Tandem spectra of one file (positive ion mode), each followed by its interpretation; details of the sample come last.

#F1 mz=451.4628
m/z 58.0660(3215) [C3H8N+];59.0613(9999) [C2H7N2+];60.0648(604);60.0815(1359) [C3H10N+];73.0293(775);81.0708(846) [C6H9+];84.0816(8066) [C5H10N+];89.0605(2023);123.1173(3574) [C9H15+];145.1225(882);155.0707(1005);163.1337(752);317.1959(838);451.4624(5922) [precursor]
Call: Ion formula probably C29H59N2O+. RT = 6.9 min.
Chance of each structure for C29H58N2O [M+H]+: 0.15 CCCCCCCCCCCCCCCCCCCC(=O)NC1CC(C)(C)NC(C)(C)C1 (in silico) | 0.85 none of these

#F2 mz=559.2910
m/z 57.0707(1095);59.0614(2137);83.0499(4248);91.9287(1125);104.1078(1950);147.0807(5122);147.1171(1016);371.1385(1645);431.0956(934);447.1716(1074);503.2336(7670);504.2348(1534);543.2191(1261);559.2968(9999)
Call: Losses from the precursor: C4H8 to 503.2336. Small ions: 104.1078 C5H14NO+, 59.0614 C2H7N2+, 57.0707 C4H9+. Possible markers: 104.1078 (choline). RT = 3.9 min

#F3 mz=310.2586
m/z 57.0709(997) [C4H9+];59.0501(3921) [C3H7O+];67.0551(1164) [C5H7+];69.0708(1698) [C5H9+];81.0707(1468) [C6H9+];87.0447(1141) [C4H7O2+];91.9302(622);95.0862(1065) [C7H11+];101.0966(622) [C6H13O+];103.0760(9999) [C5H11O2+];131.1073(1406) [C7H15O2+];209.1181(1324);237.1125(702);279.2333(963)
Call: Ion formula probably C15H36NO5+. RT = 4.5 min

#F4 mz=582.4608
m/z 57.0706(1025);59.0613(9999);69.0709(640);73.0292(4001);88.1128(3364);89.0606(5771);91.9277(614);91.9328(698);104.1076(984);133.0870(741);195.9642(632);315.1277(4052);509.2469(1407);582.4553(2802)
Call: Small ions: 104.1076 C5H14NO+, 89.0606 C4H9O2+, 88.1128 C5H14N+, 73.0292 C3H5O2+, 69.0709 C5H9+, 59.0613 C2H7N2+, 57.0706 C4H9+. Possible markers: 89.0606 (polyethylene glycol unit). RT = 5.7 min

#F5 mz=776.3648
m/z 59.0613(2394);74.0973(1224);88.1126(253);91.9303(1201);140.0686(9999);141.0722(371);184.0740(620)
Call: Small ions: 74.0973 C4H12N+, 59.0613 C2H7N2+. RT = 5.3 min

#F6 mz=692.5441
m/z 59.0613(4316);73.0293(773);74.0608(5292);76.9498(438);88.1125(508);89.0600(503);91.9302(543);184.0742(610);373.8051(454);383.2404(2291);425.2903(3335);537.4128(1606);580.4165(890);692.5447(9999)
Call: Small ions: 89.0600 C4H9O2+, 88.1125 C5H14N+, 74.0608 C3H8NO+, 73.0293 C3H5O2+, 59.0613 C2H7N2+. RT = 4.7 min

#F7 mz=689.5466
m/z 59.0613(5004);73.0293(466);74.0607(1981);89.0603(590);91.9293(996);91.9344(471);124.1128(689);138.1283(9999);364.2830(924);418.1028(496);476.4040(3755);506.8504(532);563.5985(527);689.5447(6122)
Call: Small ions: 138.1283 C9H16N+, 124.1128 C8H14N+, 89.0603 C4H9O2+, 74.0607 C3H8NO+, 59.0613 C2H7N2+. Formula candidates: C41H73N2O6+ (score 0.08, explains 74%). RT = 6.4 min

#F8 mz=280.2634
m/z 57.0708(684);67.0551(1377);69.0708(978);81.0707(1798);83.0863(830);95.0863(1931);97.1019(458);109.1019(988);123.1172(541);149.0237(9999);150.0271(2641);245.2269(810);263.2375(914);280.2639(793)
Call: The ion is C18H34NO+. Much of the strong signal is not assigned to this ion. RT = 4.2 min

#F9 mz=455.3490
m/z 57.0708(758) [C4H9+];59.0613(9999) [C2H7N2+];71.0864(879) [C5H11+];85.1021(579) [C6H13+];88.1127(363);95.0861(434) [C7H11+];102.1284(628) [C6H16N+];147.0805(871) [C10H11O+];313.2742(2998) [C19H37O3+];314.2770(1448);413.2666(282)
Call: Ion formula probably C25H47N2O5+. Another ion of the same compound would help confirm this. RT = 3.7 min

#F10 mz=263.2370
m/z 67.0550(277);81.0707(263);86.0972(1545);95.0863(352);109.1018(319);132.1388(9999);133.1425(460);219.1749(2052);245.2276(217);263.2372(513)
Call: Unassigned. RT = 4.3 min

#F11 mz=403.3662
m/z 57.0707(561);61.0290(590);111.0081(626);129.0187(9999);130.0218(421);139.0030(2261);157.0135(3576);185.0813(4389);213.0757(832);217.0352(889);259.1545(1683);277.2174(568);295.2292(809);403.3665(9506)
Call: The ion is C24H48N2NaO+. Another ion of the same compound would help confirm this. RT = 5.3 min

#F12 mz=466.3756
m/z 59.0501(2444) [C3H7O+];59.0612(944);62.0609(472);71.0864(796) [C5H11+];73.0291(943) [C3H5O2+];89.0605(2236);117.0551(9999) [C5H9O3+];133.0866(1429);267.1439(1672) [C11H23O7+];315.1279(1689);421.3527(954) [C23H49O6+ (loss of CH3NO)];431.3520(479);449.1903(715);466.3770(927) [precursor]
Call: Tentatively CCCCCCCCCCCCCOCCOCCOCCOCCOCC(=O)OC or a related isomer (C24H48O7, [M+NH4]+). Likely class: Carboxylic acids and derivatives. RT = 4.7 min.
Chance of each structure for C24H48O7 [M+NH4]+: 0.57 CCCCCCCCCCCCCOCCOCCOCCOCCOCC(=O)OC | 0.18 CCCCCCCCCCCCCOCCOCCOCCOCCOCCC(=O)O | 0.25 none of these

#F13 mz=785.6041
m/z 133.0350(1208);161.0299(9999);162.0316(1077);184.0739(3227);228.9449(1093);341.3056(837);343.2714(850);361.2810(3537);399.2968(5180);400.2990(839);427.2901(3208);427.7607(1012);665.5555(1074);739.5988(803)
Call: Not annotated. RT = 6.7 min

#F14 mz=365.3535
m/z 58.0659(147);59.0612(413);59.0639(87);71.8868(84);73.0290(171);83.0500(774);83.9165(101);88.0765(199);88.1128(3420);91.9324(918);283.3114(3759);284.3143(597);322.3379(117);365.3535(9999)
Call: Formula candidates: C23H45N2O+ (score 0.86, explains 68%). If right, neutral C23H44N2O, [M+H]+. Under C23H45N2O+: peaks explained: 283.3114 C18H39N2+, 88.1128 C5H14N+, 88.0765 C4H10NO+, 83.0500 C5H7O+, 59.0612 C2H7N2+. RT = 5.6 min

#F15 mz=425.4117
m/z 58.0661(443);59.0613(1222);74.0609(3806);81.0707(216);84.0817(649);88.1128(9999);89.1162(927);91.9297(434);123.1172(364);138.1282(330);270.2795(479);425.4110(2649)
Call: Formula candidates: C26H53N2O2+ (score 0.73, explains 83%). If right, neutral C26H52N2O2, [M+H]+. Under C26H53N2O2+: fragments: 270.2795 C17H36NO+, 88.1128 C5H14N+, 84.0817 C5H10N+, 74.0609 C3H8NO+, 59.0613 C2H7N2+, 58.0661 C3H8N+. RT = 6.4 min

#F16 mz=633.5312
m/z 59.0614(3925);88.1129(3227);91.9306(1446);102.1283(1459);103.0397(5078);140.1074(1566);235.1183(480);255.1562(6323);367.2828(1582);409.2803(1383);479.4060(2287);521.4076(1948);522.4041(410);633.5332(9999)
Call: Small ions: 103.0397 C4H7O3+, 102.1283 C6H16N+, 88.1129 C5H14N+, 59.0614 C2H7N2+. RT = 4.6 min

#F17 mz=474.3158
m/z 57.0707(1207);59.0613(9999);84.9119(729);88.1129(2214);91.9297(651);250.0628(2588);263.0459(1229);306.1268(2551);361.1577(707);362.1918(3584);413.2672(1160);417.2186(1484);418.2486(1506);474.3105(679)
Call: Ion formula probably C28H45NO3P+. This scan alone may not settle the call. Much of the strong signal is not assigned to this ion. RT = 5.7 min

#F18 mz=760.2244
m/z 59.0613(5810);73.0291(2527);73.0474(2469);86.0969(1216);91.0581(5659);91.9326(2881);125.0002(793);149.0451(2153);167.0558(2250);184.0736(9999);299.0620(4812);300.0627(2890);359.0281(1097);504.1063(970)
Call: Small ions: 86.0969 C5H12N+, 73.0291 C3H5O2+, 59.0613 C2H7N2+. RT = 5.9 min

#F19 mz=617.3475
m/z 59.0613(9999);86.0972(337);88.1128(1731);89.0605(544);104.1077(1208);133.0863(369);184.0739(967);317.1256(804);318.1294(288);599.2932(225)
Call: Small ions: 104.1077 C5H14NO+, 89.0605 C4H9O2+, 88.1128 C5H14N+, 59.0613 C2H7N2+. RT = 4.0 min

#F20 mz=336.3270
m/z 59.0613(7924);69.0708(6430) [C5H9+];81.0709(5258) [C6H9+];83.0863(4113) [C6H11+];91.9325(1290);95.0860(7592) [C7H11+];97.1017(3816) [C7H13+];103.0759(3125);109.1017(3984) [C8H13+];119.0859(1280) [C9H11+];121.1015(1578) [C9H13+];123.1168(1249) [C9H15+];319.2996(6977) [C22H39O+ (loss of NH3)];336.3275(9999) [precursor]
Call: The ion is C22H42NO+. This scan alone may not settle the call. RT = 6.1 min

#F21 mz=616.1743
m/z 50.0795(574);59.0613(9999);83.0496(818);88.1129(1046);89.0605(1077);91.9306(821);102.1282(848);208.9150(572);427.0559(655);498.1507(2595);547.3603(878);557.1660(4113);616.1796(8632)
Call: Small ions: 102.1282 C6H16N+, 89.0605 C4H9O2+, 88.1129 C5H14N+, 59.0613 C2H7N2+. RT = 4.8 min

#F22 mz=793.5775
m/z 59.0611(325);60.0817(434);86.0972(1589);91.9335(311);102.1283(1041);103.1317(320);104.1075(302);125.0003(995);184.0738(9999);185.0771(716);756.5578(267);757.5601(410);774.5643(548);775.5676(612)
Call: Small ions: 102.1283 C6H16N+, 86.0972 C5H12N+. RT = 5.5 min

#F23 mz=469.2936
m/z 57.0707(3620) [C4H9+];69.0706(1247) [C5H9+];71.0863(3630) [C5H11+];81.0705(1094) [C6H9+];85.1019(3369) [C6H13+];95.0861(1370) [C7H11+];101.0602(2530) [C5H9O2+];111.0446(2768) [C6H7O2+];129.0551(2295) [C6H9O3+];161.0300(9999);162.0306(1189);329.1761(1082) [C15H30KO5+];427.2896(2559);428.2926(3222)
Call: The ion is C24H46KO6+. Likely class: Glycerolipids. Another ion of the same compound would help confirm this. RT = 6.7 min

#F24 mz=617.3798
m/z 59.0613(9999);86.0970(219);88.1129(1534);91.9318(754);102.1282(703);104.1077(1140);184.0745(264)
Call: Small ions: 104.1077 C5H14NO+, 102.1282 C6H16N+, 88.1129 C5H14N+, 59.0613 C2H7N2+. RT = 3.7 min

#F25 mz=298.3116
m/z 57.0707(1045) [C4H9+];59.0613(650);67.0548(566) [C5H7+];71.0862(759) [C5H11+];80.9488(526);81.0705(789) [C6H9+];83.0863(588) [C6H11+];91.9304(594);95.0862(637) [C7H11+];201.0949(495);243.8750(507);256.2639(5751) [C16H34NO+ (loss of C3H6)];257.2672(759);298.3110(9999) [precursor]
Call: Ion C19H40NO+, likely [M+H]+ of C19H39NO; structure open. RT = 6.0 min.
Chance of each structure for C19H39NO [M+H]+: 0.07 Hexadecanoic acid propylamide, CCCCCCCCCCCCCCCC(=O)NCCC | 0.03 Palmitoylisopropylamide, CCCCCCCCCCCCCCCC(=O)NC(C)C | 0.90 none of these

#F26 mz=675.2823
m/z 59.0613(1059);75.0325(459);91.9317(438);157.0769(274);181.0271(163);200.9897(551);331.0864(336);333.0830(876);409.1757(1274);471.1318(392) [C19H30NaO8P2+];507.0940(351) [C21H26NaO9P2+];563.1575(526) [C25H34NaO9P2+];619.2158(443);675.2831(9999) [precursor]
Call: Ion formula probably C33H50NaO9P2+. Another ion of the same compound would help confirm this. RT = 3.5 min

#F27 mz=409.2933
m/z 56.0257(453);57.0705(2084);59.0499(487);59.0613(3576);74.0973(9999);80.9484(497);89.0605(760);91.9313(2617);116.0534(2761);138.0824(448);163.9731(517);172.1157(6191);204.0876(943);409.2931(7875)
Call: Small ions: 89.0605 C4H9O2+, 74.0973 C4H12N+, 59.0613 C2H7N2+, 57.0705 C4H9+. RT = 5.8 min

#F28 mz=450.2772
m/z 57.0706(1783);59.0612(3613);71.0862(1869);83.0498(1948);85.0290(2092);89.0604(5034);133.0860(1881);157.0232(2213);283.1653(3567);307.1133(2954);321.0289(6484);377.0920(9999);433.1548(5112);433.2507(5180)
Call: Losses from the precursor: NH3 to 433.2507. Small ions: 89.0604 C4H9O2+, 85.0290 C4H5O2+, 71.0862 C5H11+, 59.0612 C2H7N2+, 57.0706 C4H9+. Possible markers: 89.0604 (polyethylene glycol unit). RT = 3.9 min

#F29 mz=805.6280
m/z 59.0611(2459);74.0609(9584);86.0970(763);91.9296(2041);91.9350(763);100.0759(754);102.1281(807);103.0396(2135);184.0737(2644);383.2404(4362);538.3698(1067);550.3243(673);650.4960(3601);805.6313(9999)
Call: Small ions: 103.0396 C4H7O3+, 102.1281 C6H16N+, 86.0970 C5H12N+, 74.0609 C3H8NO+, 59.0611 C2H7N2+. RT = 4.3 min

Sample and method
Source: Homo sapiens
Instrument: Q-Exactive
Preparation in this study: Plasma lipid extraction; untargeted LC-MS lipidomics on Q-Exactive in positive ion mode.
Clinical group: normal control
Method: positive mode LC-MS, Q-Exactive
Material: plasma
Title: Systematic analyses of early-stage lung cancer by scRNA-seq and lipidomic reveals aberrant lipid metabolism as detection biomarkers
